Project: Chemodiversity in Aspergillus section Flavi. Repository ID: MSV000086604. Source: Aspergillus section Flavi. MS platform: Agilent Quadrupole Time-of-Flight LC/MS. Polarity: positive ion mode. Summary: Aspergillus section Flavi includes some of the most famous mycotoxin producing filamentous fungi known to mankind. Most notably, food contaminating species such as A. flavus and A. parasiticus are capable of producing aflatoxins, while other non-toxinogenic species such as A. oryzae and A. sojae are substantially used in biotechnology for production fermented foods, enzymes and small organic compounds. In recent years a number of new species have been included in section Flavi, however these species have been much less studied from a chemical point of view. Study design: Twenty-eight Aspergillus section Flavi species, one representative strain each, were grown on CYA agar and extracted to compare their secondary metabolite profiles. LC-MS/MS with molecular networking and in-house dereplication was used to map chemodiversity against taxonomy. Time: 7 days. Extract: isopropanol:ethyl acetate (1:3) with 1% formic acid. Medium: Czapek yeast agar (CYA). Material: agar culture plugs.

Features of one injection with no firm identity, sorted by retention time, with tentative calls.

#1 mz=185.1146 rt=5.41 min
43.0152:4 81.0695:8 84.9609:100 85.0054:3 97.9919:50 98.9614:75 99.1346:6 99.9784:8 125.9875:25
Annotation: Reads as inorganic or metal-containing ion. A better scan would help confirm this.

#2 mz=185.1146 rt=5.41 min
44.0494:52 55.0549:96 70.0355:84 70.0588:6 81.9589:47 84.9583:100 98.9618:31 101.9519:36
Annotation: Reads as inorganic or metal-containing ion. A better scan would help confirm this.

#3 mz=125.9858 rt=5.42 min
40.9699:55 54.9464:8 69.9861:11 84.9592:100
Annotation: Likely calcium adduct ion: CaC3H4NO2+.

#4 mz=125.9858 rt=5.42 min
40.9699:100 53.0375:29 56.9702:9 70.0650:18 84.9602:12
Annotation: Reads as inorganic or metal-containing ion.

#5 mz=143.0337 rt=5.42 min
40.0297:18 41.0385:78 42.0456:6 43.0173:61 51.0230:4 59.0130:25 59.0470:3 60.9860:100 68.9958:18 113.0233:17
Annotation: Composition C6H7O4+; not identified further.
Structure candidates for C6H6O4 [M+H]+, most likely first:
  0.11 O=c1cc(O)oc(CO)c1
  0.05 5-Hydroxymaltol, Cc1occ(O)c(=O)c1O
  0.03 3,4-dihydroxy-6-methylpyran-2-one, Cc1cc(O)c(O)c(=O)o1
  0.81 not listed
Peaks:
  113.0233: C5H5O3+ loss of CH2O
  59.0130: C2H3O2+ loss of C4H4O2
  43.0173: C2H3O+
  41.0385: C3H5+

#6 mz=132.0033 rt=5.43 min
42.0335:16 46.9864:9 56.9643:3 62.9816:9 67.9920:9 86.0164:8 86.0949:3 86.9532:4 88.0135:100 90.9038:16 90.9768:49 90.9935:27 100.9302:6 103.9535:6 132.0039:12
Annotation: Likely salt cluster ion: C3H4NO2Na2+. A better scan would help confirm this.

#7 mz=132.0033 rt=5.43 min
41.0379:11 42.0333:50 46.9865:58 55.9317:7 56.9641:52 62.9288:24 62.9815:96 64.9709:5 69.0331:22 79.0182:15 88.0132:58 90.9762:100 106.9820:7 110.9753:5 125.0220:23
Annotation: Reads as inorganic or metal-containing ion.

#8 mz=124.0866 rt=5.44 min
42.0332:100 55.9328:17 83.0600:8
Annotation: [M+H]+ of C6H9N3, probably 3,3'-Iminobispropanenitrile, N#CCCNCCC#N.
Structure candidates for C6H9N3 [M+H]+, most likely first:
  0.73 3,3'-Iminobispropanenitrile, N#CCCNCCC#N
  0.08 2-amino-4,6-dimethylpyrimidine, Cc1cc(C)nc(N)n1
  0.04 2,5-dimethylpyrimidin-4-amine, Cc1ncc(C)c(N)n1
  0.15 not listed
Peaks:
  83.0600: C4H7N2+ loss of C2H3N
  42.0332: C2H4N+ loss of C4H6N2
